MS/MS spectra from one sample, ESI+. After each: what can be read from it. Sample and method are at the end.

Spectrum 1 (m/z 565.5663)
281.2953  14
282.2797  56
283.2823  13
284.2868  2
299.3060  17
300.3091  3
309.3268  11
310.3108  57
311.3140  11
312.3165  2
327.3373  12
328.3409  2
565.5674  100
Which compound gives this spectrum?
[M+H]+ of C36H72N2O2; probably N-[2-(hexadecanoylamino)ethyl]octadecanamide, CCCCCCCCCCCCCCCCCC(=O)NCCNC(=O)CCCCCCCCCCCCCCC or a near isomer. Likely class: Fatty Acyls. (p = 0.73). Eluted at 540 s.
Candidates for C36H72N2O2 [M+H]+, with the chance of each: N-[2-(hexadecanoylamino)ethyl]octadecanamide, CCCCCCCCCCCCCCCCCC(=O)NCCNC(=O)CCCCCCCCCCCCCCC 0.73; none of these 0.27
Peak formulas, by exact mass: 281.2953 C18H37N2+; 282.2797 C18H36NO+; 299.3060 C18H39N2O+; 309.3268 C20H41N2+; 310.3108 C20H40NO+; 327.3373 C20H43N2O+; 565.5674 C36H73N2O2+ (precursor)

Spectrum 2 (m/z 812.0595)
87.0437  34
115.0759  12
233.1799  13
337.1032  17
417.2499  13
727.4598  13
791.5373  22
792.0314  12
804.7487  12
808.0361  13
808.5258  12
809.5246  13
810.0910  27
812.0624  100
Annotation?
Small ions: 115.0759 C6H11O2+, 87.0437 C4H7O2+. Eluted at 540 s.

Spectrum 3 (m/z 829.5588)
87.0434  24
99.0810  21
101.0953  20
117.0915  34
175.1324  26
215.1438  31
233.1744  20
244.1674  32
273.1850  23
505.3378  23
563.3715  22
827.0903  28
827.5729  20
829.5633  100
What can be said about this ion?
Small ions: 117.0915 C6H13O2+, 99.0810 C6H11O+, 87.0434 C4H7O2+. Eluted at 540 s.

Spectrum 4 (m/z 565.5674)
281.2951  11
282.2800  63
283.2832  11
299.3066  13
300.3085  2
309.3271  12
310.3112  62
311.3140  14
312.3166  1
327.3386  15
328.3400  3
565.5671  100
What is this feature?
[M+H]+ of C36H72N2O2; probably N-[2-(hexadecanoylamino)ethyl]octadecanamide, CCCCCCCCCCCCCCCCCC(=O)NCCNC(=O)CCCCCCCCCCCCCCC or a near isomer. Likely class: Fatty Acyls. (p = 0.73). Eluted at 541 s.
Candidates for C36H72N2O2 [M+H]+, with the chance of each: N-[2-(hexadecanoylamino)ethyl]octadecanamide, CCCCCCCCCCCCCCCCCC(=O)NCCNC(=O)CCCCCCCCCCCCCCC 0.73; none of these 0.27
Peak formulas, by exact mass: 281.2951 C18H37N2+; 282.2800 C18H36NO+; 299.3066 C18H39N2O+; 309.3271 C20H41N2+; 310.3112 C20H40NO+; 565.5671 C36H73N2O2+ (precursor)

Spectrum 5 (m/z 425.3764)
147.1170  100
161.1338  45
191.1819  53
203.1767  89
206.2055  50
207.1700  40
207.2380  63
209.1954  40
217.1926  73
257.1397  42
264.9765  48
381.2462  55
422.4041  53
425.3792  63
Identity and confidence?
Ion formula probably C30H49O+. This scan alone may not settle the call. Some main peaks are unassigned, so the spectrum may be mixed. Eluted at 541 s.

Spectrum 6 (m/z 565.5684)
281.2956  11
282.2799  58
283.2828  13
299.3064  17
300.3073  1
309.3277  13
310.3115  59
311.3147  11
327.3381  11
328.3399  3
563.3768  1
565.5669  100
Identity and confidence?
[M+H]+ of C36H72N2O2; probably N-[2-(hexadecanoylamino)ethyl]octadecanamide, CCCCCCCCCCCCCCCCCC(=O)NCCNC(=O)CCCCCCCCCCCCCCC or a near isomer. Likely class: Fatty Acyls. (p = 0.73). Eluted at 542 s.
Candidates for C36H72N2O2 [M+H]+, with the chance of each: N-[2-(hexadecanoylamino)ethyl]octadecanamide, CCCCCCCCCCCCCCCCCC(=O)NCCNC(=O)CCCCCCCCCCCCCCC 0.73; none of these 0.27
Peak formulas, by exact mass: 281.2956 C18H37N2+; 282.2799 C18H36NO+; 299.3064 C18H39N2O+; 309.3277 C20H41N2+; 310.3115 C20H40NO+; 327.3381 C20H43N2O+; 565.5669 C36H73N2O2+ (precursor)

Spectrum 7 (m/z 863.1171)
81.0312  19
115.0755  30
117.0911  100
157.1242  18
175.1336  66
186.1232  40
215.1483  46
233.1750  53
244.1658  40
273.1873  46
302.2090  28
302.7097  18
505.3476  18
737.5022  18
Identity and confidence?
Small ions: 117.0911 C6H13O2+, 115.0755 C6H11O2+. Eluted at 545 s.

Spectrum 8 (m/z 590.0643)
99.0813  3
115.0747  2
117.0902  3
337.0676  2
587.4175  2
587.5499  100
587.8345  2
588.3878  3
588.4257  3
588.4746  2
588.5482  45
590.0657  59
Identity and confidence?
Likely inorganic or metal-containing ion. This scan alone may not settle the call. (p = 0.78). Eluted at 545 s.

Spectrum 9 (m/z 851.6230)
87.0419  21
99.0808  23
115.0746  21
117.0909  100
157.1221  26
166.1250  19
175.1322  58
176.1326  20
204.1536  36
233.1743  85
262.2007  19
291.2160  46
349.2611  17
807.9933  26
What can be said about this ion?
Small ions: 99.0808 C6H11O+. Eluted at 547 s.

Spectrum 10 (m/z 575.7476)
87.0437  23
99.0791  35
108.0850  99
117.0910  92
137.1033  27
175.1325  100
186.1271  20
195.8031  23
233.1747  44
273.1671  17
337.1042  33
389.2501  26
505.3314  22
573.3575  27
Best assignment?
Small ions: 117.0910 C6H13O2+, 87.0437 C4H7O2+. Eluted at 548 s.

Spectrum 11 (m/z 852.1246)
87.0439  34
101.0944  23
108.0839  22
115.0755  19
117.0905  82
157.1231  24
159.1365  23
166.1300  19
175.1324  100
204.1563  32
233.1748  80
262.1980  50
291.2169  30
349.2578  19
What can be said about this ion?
Small ions: 115.0755 C6H11O2+, 87.0439 C4H7O2+. Eluted at 549 s.

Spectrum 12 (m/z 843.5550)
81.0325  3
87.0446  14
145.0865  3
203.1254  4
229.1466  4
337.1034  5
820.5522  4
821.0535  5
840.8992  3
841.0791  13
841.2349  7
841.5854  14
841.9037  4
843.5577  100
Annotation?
Small ions: 145.0865 C7H13O3+, 87.0446 C4H7O2+. Eluted at 549 s.

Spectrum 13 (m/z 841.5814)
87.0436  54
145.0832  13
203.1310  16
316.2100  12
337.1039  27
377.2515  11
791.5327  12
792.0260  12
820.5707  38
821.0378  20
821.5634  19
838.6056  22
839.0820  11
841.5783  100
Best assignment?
Small ions: 87.0436 C4H7O2+. Eluted at 550 s.

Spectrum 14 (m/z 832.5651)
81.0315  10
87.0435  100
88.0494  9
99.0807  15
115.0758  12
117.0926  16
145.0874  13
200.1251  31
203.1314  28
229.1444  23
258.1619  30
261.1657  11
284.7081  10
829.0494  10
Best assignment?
Small ions: 115.0758 C6H11O2+, 99.0807 C6H11O+, 87.0435 C4H7O2+. Eluted at 552 s.

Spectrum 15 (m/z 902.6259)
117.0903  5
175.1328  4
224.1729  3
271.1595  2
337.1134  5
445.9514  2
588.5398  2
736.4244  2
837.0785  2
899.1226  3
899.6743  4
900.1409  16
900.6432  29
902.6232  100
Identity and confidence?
Unknown. Eluted at 555 s.

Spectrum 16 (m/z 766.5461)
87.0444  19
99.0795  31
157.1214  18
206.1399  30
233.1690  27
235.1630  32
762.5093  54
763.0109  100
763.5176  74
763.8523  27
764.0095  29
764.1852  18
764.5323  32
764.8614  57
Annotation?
Small ions: 87.0444 C4H7O2+. Eluted at 555 s.

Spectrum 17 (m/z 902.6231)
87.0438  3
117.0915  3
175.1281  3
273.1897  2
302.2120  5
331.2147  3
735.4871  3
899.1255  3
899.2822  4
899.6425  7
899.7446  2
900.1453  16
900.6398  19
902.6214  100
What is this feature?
Small ions: 117.0915 C6H13O2+, 87.0438 C4H7O2+. Eluted at 556 s.

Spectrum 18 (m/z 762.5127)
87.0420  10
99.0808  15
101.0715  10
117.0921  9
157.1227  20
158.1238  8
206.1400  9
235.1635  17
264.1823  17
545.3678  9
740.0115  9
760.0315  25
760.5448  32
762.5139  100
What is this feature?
Small ions: 157.1227 C9H17O2+, 101.0715 C4H9N2O+, 99.0808 C6H11O+. Eluted at 557 s.

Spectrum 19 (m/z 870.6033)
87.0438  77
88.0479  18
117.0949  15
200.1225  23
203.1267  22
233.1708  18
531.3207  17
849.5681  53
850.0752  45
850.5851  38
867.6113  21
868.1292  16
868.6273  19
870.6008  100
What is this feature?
Small ions: 87.0438 C4H7O2+. Eluted at 560 s.

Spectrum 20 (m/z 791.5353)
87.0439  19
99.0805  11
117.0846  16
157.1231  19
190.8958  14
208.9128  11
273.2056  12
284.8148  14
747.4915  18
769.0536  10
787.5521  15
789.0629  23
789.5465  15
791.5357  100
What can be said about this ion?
Small ions: 99.0805 C6H11O+, 87.0439 C4H7O2+. Eluted at 565 s.

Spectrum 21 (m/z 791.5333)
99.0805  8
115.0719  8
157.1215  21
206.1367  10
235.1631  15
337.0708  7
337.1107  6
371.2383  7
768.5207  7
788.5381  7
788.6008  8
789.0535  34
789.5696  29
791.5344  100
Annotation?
Small ions: 99.0805 C6H11O+. Eluted at 566 s.

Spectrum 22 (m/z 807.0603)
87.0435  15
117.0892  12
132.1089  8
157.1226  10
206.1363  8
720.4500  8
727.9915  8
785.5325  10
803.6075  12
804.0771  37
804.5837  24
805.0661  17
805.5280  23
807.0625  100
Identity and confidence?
Small ions: 157.1226 C9H17O2+, 87.0435 C4H7O2+. Eluted at 566 s.

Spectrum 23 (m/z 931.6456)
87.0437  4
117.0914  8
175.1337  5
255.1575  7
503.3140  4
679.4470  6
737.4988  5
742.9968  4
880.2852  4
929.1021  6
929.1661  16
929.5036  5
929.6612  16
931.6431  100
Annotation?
Small ions: 117.0914 C6H13O2+, 87.0437 C4H7O2+. Eluted at 567 s.

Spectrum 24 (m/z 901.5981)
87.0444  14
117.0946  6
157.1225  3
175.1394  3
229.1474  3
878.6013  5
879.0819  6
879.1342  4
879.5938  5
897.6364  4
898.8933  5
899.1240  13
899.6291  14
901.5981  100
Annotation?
Small ions: 157.1225 C9H17O2+, 87.0444 C4H7O2+. Eluted at 568 s.

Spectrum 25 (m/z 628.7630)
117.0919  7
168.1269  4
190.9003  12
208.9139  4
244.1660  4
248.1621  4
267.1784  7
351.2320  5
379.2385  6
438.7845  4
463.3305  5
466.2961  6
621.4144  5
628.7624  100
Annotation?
Likely inorganic or metal-containing ion. This scan alone may not settle the call. (p = 0.77). Eluted at 568 s.

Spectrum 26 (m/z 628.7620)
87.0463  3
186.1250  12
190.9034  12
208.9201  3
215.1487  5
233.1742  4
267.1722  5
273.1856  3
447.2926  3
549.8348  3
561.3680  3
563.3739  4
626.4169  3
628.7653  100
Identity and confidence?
Likely inorganic or metal-containing ion. This scan alone may not settle the call. (p = 0.78). Eluted at 569 s.

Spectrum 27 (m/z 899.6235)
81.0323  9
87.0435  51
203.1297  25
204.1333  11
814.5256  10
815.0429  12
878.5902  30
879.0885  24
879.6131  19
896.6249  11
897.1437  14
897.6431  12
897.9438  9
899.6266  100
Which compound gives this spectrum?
Mass differences fit HF to 879.6131. Small ions: 87.0435 C4H7O2+. Eluted at 569 s.

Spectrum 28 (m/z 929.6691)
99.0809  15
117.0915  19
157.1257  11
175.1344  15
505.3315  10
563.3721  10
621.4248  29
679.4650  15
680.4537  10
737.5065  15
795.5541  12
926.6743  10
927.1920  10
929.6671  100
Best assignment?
Small ions: 117.0915 C6H13O2+, 99.0809 C6H11O+. Eluted at 571 s.

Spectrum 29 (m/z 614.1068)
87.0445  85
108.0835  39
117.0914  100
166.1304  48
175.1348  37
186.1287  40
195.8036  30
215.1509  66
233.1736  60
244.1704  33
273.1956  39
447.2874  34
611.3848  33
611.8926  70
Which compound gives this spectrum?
Small ions: 117.0914 C6H13O2+, 87.0445 C4H7O2+. Eluted at 573 s.

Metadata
Sample origin: Homo sapiens
Instrument: maXis
Preparation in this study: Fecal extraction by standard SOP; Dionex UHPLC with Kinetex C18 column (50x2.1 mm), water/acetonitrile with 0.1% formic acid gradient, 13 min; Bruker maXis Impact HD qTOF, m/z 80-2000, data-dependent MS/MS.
Sample: material: feces
Study: Danone fermentation study
